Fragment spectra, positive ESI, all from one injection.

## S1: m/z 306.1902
VS (> 50 %) at m/z 70.0654 [C4H8N+] 84.0809 [C5H10N+] 86.0965 [C5H12N+] 306.1899 [precursor].
S (20–50 %) at m/z 72.0811 [C4H10N+] 112.0869 116.0708 [C5H10NO2+] 118.0499 [C4H8NO3+] 120.0807 [C8H10N+] 188.0709 228.1598 [C12H22NO3+ loss of C2H6O3] 246.1696 [C12H24NO4+ loss of C2H4O2].
M (5–20 %) at m/z 107.0854 [C8H11+] 130.0857 [C6H12NO2+] 163.1232 178.1592 [C12H20N+] 210.1488 [C12H20NO2+ loss of C2H8O4] 243.1225 [C12H19O5+ loss of C2H9NO].
Interpretation: Ion C14H28NO6+, likely [M+H]+ of C14H27NO6; structure open. A better scan would help confirm this. Confidence 0.79. Eluted at 116 s.

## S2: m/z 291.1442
VS (> 50 %) at m/z 70.0655 [C4H8N+] 112.0870 [C5H10N3+] 132.0842.
S (20–50 %) at m/z 84.0810 [C5H10N+].
M (5–20 %) at m/z 98.0965 [C6H12N+] 133.0879 274.2010 291.1440 [precursor].
W (≤ 5 %) at m/z 71.0688 72.0810 86.0966 113.0902 118.0861.
Interpretation: Tentative composition C14H19N4O3+. This spectrum alone may not be enough to confirm it. Confidence 0.58. Eluted at 115 s.
Chance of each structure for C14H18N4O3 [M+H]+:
  11% N=C(N)NCC(O)CC(=O)NC(=O)C=Cc1ccccc1 (in silico)
  89% other

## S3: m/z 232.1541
VS (> 50 %) at m/z 84.0808 [C5H10N+] 158.0963.
S (20–50 %) at m/z 70.0655 [C4H8N+] 86.0965 [C5H12N+] 107.0853 [C8H11+] 111.0440 [C6H7O2+] 130.0652 [C9H8N+] 149.0965 [C10H13O+ loss of CH9NO3] 177.0910 188.0705 214.0862.
M (5–20 %) at m/z 74.0604 [C3H8NO+] 121.1011 135.1160 [C10H15+ loss of CH7NO4] 146.0601 168.0808 186.0910 195.1016.
Interpretation: Tentative composition C11H22NO4+. Confidence 0.55. Eluted at 114 s.

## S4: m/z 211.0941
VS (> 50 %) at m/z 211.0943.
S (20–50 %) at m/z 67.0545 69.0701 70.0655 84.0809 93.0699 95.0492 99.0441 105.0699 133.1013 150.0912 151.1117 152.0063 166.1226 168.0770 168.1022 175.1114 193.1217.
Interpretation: Fragments with one fitting formula: 70.0655 C4H8N+, 69.0701 C5H9+, 67.0545 C5H7+. Eluted at 116 s.

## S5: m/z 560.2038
VS (> 50 %) at m/z 72.0811 [C4H10N+] 201.0541 323.0913 439.1864.
S (20–50 %) at m/z 70.0655 [C4H8N+] 84.0810 [C5H10N+] 86.0966 [C5H12N+] 116.0705 [C5H10NO2+] 256.0595 422.1598 440.1901.
M (5–20 %) at m/z 84.0446 [C4H6NO+] 129.1020 [C6H13N2O+] 213.1226 [C10H17N2O3+] 298.1077 324.0952 394.1644 423.1618.
Interpretation: Tentative composition C25H35N3NaO8S+. This ion alone may not settle the call. Confidence 0.69. Eluted at 116 s.

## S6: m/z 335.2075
VS (> 50 %) at m/z 289.2019 [C16H25N4O+ loss of CH2O2] 335.2075 [precursor].
S (20–50 %) at m/z 70.0655 [C4H8N+] 116.0706 [C5H10NO2+] 120.0808 [C8H10N+].
M (5–20 %) at m/z 72.0811 [C4H10N+] 84.0811 [C5H10N+] 86.0966 [C5H12N+] 130.0862 [C6H12NO2+] 191.1182 [C11H15N2O+] 274.1907 [C16H24N3O+ loss of CH3NO2] 290.2095 [C16H26N4O+•] 291.2177 [C16H27N4O+ loss of CO2].
W (≤ 5 %) at m/z 84.0445 [C4H6NO+] 110.0712 [C5H8N3+] 188.0703 [C11H10NO2+] 262.1914 [C15H24N3O+ loss of C2H3NO2] 275.1935.
Interpretation: Tentative composition C17H27N4O3+. A better scan would help confirm this. Confidence 0.80. Eluted at 116 s.

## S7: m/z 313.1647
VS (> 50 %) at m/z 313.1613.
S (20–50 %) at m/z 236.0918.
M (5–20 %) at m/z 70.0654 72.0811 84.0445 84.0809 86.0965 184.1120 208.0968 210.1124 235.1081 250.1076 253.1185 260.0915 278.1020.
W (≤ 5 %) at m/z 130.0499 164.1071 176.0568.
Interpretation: Fragments with one fitting formula: 86.0965 C5H12N+, 84.0809 C5H10N+, 84.0445 C4H6NO+, 72.0811 C4H10N+, 70.0654 C4H8N+. Eluted at 115 s.

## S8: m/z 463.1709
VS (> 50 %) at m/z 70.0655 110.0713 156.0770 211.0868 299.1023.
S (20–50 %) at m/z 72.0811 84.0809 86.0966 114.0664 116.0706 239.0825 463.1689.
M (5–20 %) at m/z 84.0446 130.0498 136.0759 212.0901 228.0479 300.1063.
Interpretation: Reads as metal adduct ion. Confidence 0.65. Eluted at 114 s.

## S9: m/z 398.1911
VS (> 50 %) at m/z 352.1869 [C17H26N3O5+ loss of CH2O2] 398.1919 [precursor].
M (5–20 %) at m/z 70.0656 [C4H8N+] 72.0812 [C4H10N+] 84.0809 [C5H10N+] 86.0965 [C5H12N+] 110.0714 [C5H8N3+] 116.0706 [C5H10NO2+] 316.1652 [C17H22N3O3+ loss of CH6O4] 334.1760 [C17H24N3O4+ loss of CH2O2 + H2O] 353.1904.
W (≤ 5 %) at m/z 84.0445 [C4H6NO+] 90.0551 [C3H8NO2+] 111.0440 [C6H7O2+] 114.0658 [C4H8N3O+] 120.0807 [C8H10N+] 129.1021 [C6H13N2O+] 381.1435.
Interpretation: Tentative composition C18H28N3O7+. Confidence 0.72. Eluted at 113 s.

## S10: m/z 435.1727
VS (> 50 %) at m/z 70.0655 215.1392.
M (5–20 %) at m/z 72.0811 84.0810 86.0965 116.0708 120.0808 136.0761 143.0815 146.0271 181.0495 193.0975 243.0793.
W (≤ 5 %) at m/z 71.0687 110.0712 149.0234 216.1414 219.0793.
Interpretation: Candidate ion formulas, none certain: C25H27N2O3S+ (90% of fragment height); C19H28N2NaO8+ (89% of fragment height). Top candidate: [M+H]+ of C25H26N2O3S. If C25H27N2O3S+: fragment formulas: 215.1392 C10H19N2O3+, 193.0975 C10H13N2O2+, 149.0234 C8H5O3+, 146.0271 C5H8NO2S+, 143.0815 C6H11N2O2+, 136.0761 C8H10NO+, 120.0808 C8H10N+, 116.0708 C5H10NO2+, 86.0965 C5H12N+, 84.0810 C5H10N+, 72.0811 C4H10N+, 70.0655 C4H8N+. Eluted at 116 s.

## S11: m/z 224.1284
VS (> 50 %) at m/z 224.1283 [precursor].
S (20–50 %) at m/z 93.0700 [C7H9+] 165.0549 [C9H9O3+ loss of C3H9N].
M (5–20 %) at m/z 58.0657 [C3H8N+] 60.0813 [C3H10N+] 79.0545 [C6H7+] 84.0809 [C5H10N+] 91.0543 [C7H7+] 110.0602 [C6H8NO+] 120.0808 [C8H10N+] 121.0648 [C8H9O+] 155.9745 162.0553 [C9H8NO2+ loss of C3H10O] 207.1496.
W (≤ 5 %) at m/z 70.0655 [C4H8N+] 119.0853 [C9H11+] 178.0497 200.9726.
Interpretation: Tentative composition C12H18NO3+. Confidence 0.80. Eluted at 113 s.

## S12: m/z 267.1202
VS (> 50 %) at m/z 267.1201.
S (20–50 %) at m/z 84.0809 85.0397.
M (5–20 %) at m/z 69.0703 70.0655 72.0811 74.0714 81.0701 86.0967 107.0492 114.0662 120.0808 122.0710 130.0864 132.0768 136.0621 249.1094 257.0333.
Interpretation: Losses from the precursor: H2O to 249.1094. Candidate ion formulas, none certain: C10H15N6O3+ (89% of fragment height). Top candidate: [M+H]+ of C10H14N6O3. If C10H15N6O3+: assigned ions: 249.1094 C10H13N6O2+, 136.0621 C5H6N5+, 132.0768 C4H10N3O2+, 130.0864 C6H12NO2+, 122.0710 C6H8N3+, 114.0662 C4H8N3O+, 86.0967 C5H12N+, 85.0397 C3H5N2O+, 84.0809 C5H10N+, 81.0701 C6H9+, 72.0811 C4H10N+, 70.0655 C4H8N+, 69.0703 C5H9+. Eluted at 112 s.

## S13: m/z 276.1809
VS (> 50 %) at m/z 216.1597 [C11H22NO3+ loss of C2H4O2].
S (20–50 %) at m/z 84.0810 [C5H10N+] 86.0966 [C5H12N+] 188.0701 276.1812 [precursor].
M (5–20 %) at m/z 70.0654 [C4H8N+] 72.0811 [C4H10N+] 74.0603 [C3H8NO+] 116.0705 [C5H10NO2+] 120.0811 [C8H10N+] 132.1024 [C6H14NO2+] 146.0814 [C6H12NO3+] 198.1489 [C11H20NO2+ loss of C2H6O3] 205.0973 217.1625 259.1093.
W (≤ 5 %) at m/z 69.0703 72.0447.
Interpretation: Ion C13H26NO5+, likely [M+H]+ of C13H25NO5; structure open. Confidence 0.85. Eluted at 113 s.

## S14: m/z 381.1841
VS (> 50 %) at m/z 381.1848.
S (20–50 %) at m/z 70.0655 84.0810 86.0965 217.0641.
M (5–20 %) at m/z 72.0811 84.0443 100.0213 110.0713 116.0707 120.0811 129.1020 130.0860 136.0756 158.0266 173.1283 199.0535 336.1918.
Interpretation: Fragments with one fitting formula: 120.0811 C8H10N+, 116.0707 C5H10NO2+, 86.0965 C5H12N+, 84.0810 C5H10N+, 84.0443 C4H6NO+, 72.0811 C4H10N+, 70.0655 C4H8N+. Candidate ion formulas, none certain: C19H29N2O4S+ (90% of fragment height). Eluted at 115 s.

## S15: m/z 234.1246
VS (> 50 %) at m/z 84.0808 [C5H10N+] 139.0753 [C8H11O2+ loss of C4H5N3] 167.0704 234.1242 [precursor].
S (20–50 %) at m/z 70.0656 [C4H8N+] 86.0967 [C5H12N+] 169.1419 192.1384 216.1390.
M (5–20 %) at m/z 69.0703 [C5H9+] 72.0810 [C4H10N+] 84.9597 93.0699 [C7H9+] 121.0647 [C8H9O+] 135.0805 [C9H11O+ loss of C3H5N3O] 148.0755 [C9H10NO+ loss of C3H6N2O] 176.1076 [C11H14NO+ loss of CH2N2O] 199.0954.
Interpretation: Tentative composition C12H16N3O2+. A better scan would help confirm this. Confidence 0.70. Eluted at 117 s.

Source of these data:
Sample origin: Mus musculus
Mass spectrometer: Q Exactive
Study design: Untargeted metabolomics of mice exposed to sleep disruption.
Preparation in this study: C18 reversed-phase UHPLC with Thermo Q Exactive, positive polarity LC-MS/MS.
Treatment: sleep disruption (group not specified)
Method: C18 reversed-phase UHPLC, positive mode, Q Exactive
Strain: C57BL/6N
Title: ONR MouseStudy
Keywords: Sleep disruption
Accession: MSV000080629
